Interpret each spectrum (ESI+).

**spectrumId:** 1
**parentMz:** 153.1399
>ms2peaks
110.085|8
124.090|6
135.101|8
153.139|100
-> Ion formula probably C9H17N2+. A better scan would help confirm this. Observed at 821 s.

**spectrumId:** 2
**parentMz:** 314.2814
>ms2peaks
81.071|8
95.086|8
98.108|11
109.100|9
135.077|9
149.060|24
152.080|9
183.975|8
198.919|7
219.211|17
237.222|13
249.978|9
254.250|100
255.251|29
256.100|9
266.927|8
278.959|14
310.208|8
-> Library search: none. Formula candidates: C17H36N3O2+ (score 0.08, explains 48%). Observed at 314 s.

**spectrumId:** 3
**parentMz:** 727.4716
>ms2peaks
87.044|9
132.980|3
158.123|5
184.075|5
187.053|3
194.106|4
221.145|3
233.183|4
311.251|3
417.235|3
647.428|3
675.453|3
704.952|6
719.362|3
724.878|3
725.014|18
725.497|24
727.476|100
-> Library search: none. No formula scored well. Observed at 599 s.

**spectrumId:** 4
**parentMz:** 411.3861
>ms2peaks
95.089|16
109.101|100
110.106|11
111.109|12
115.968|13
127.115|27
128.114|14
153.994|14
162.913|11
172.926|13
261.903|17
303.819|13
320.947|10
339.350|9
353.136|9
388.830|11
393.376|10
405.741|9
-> Ion formula probably C26H51O3+. A better scan would help confirm this. Some main peaks are unassigned, so the spectrum may be mixed. Observed at 550 s.

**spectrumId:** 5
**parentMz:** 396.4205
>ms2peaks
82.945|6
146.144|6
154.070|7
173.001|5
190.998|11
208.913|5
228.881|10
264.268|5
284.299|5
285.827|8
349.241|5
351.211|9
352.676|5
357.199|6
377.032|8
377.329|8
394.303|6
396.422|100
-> Ion formula probably C26H54NO+. A better scan would help confirm this. Observed at 682 s.

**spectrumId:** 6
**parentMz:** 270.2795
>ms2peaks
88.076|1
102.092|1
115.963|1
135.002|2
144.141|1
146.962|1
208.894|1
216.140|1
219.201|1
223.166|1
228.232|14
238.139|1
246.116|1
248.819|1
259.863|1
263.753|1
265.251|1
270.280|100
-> C17H36NO+; most likely C17H35NO as [M+H]+. No structure assigned. Confidence 0.90. Observed at 395 s.
Peak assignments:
270.280 = precursor
228.232 = C14H30NO+
102.092 = C5H12NO+
88.076 = C4H10NO+

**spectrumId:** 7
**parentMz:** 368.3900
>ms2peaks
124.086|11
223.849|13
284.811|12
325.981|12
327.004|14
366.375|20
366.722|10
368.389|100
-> Ion formula probably C24H50NO+. Observed at 619 s.

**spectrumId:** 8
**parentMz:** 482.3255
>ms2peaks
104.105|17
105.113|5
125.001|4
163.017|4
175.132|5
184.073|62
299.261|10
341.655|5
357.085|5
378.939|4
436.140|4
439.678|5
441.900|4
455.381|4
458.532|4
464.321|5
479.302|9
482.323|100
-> Ion formula probably C23H49NO7P+. The call may need more than this one scan. Confidence 0.66. Observed at 225 s.
Peak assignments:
482.323 = precursor
184.073 = C5H15NO4P+
175.132 = C9H19O3+
125.001 = C2H6O4P+

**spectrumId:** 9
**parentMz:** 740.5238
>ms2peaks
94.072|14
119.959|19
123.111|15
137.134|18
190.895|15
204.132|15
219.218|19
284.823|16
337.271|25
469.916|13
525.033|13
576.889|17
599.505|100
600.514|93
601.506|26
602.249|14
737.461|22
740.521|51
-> Composition C41H75NO8P+; not identified further. Observed at 635 s.

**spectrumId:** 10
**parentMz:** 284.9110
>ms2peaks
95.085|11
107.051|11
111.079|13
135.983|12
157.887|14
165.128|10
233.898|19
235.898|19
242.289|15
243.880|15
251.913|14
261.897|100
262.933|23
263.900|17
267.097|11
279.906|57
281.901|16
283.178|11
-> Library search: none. No formula scored well. Observed at 541 s.

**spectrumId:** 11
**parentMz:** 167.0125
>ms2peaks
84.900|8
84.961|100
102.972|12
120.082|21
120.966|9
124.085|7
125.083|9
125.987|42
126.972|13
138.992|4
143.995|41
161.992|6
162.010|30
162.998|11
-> Likely inorganic or metal-containing ion. Confidence 0.80. Observed at 363 s.

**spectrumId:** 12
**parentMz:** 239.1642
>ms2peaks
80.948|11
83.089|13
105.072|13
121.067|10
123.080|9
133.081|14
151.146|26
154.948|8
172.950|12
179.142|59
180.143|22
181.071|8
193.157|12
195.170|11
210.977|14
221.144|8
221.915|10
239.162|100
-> Ion formula probably C14H23O3+. Observed at 243 s.

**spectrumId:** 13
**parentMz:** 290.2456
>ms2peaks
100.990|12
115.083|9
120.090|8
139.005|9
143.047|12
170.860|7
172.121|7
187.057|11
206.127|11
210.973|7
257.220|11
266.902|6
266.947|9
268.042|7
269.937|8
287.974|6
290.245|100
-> Ion formula probably C17H33NNaO+. This ion alone may not settle the call. Observed at 349 s.

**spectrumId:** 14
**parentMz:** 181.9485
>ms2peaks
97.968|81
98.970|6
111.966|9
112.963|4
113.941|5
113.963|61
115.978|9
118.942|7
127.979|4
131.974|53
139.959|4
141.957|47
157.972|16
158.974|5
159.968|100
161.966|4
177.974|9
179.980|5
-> Likely inorganic or metal-containing ion. Confidence 0.80. Observed at 901 s.

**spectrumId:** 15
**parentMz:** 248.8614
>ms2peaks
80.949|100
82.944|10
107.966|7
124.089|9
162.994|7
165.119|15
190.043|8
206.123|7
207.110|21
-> Likely inorganic or metal-containing ion. Confidence 0.80. Observed at 808 s.

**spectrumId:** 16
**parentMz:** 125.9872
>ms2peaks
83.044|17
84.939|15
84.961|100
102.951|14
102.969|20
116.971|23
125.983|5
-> Likely inorganic or metal-containing ion. Confidence 0.80. Observed at 420 s.

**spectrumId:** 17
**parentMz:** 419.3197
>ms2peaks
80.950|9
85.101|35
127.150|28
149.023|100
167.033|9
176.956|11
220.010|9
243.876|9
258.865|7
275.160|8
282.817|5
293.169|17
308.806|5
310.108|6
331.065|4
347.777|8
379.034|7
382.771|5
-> C26H43O4+; most likely C26H42O4 as [M+H]+. No structure assigned. A better scan would help confirm this. Confidence 0.80. Observed at 598 s.
Possible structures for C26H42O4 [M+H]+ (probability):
0.17 Diisononyl phthalate, CC(C)CCCCCCOC(=O)c1ccccc1C(=O)OCCCCCCC(C)C
0.05 bis(4,6-dimethylheptyl) benzene-1,2-dicarboxylate, CC(C)CC(C)CCCOC(=O)c1ccccc1C(=O)OCCCC(C)CC(C)C
0.03 Octyl decyl phthalate, CCCCCCCCCCOC(=O)c1ccccc1C(=O)OCCCCCCCC
0.75 not listed
Peak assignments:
167.033 = C8H7O4+
149.023 = C8H5O3+
85.101 = C6H13+

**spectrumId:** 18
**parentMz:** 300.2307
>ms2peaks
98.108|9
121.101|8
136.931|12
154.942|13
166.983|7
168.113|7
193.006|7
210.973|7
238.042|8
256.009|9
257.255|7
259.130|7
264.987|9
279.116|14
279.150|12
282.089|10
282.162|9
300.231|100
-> Composition C18H31NNaO+; not identified further. This ion alone may not settle the call. Observed at 296 s.

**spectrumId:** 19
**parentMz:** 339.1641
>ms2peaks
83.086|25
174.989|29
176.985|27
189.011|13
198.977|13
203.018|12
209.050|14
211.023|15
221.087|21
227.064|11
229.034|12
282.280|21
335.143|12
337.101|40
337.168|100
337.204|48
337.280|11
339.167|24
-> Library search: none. No formula scored well. Observed at 402 s.

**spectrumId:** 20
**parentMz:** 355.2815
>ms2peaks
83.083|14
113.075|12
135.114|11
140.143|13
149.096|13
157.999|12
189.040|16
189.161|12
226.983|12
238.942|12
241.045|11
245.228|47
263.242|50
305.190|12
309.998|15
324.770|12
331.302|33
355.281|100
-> Composition C21H39O4+; not identified further. A better scan would help confirm this. Some main peaks are unassigned, so the spectrum may be mixed. Observed at 350 s.

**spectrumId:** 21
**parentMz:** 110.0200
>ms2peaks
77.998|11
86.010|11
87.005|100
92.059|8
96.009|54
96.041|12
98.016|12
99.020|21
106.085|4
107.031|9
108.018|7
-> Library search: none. No formula scored well. Observed at 221 s.

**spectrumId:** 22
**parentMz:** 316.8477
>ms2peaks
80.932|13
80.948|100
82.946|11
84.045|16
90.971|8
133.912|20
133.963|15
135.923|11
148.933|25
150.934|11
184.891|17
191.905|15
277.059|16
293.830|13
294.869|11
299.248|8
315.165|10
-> Likely inorganic or metal-containing ion. A better scan would help confirm this. Confidence 0.74. Observed at 758 s.

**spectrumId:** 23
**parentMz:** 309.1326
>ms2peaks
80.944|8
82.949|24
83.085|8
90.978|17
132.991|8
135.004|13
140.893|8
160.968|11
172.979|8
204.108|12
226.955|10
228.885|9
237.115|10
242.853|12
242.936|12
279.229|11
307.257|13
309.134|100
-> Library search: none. No formula scored well. Observed at 852 s.

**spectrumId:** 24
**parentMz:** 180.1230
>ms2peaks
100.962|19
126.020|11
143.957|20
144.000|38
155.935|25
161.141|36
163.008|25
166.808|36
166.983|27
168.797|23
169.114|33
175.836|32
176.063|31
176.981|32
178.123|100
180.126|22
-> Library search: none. No formula scored well. Observed at 339 s.

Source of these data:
Organism or sample type: Mus musculus
Acquired on: Bruker impact HD (Q-TOF)
Preparation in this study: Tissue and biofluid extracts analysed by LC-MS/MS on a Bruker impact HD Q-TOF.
Material: serum
Treatment: saline (vehicle control)
Time: embryonic day 17.5
Study: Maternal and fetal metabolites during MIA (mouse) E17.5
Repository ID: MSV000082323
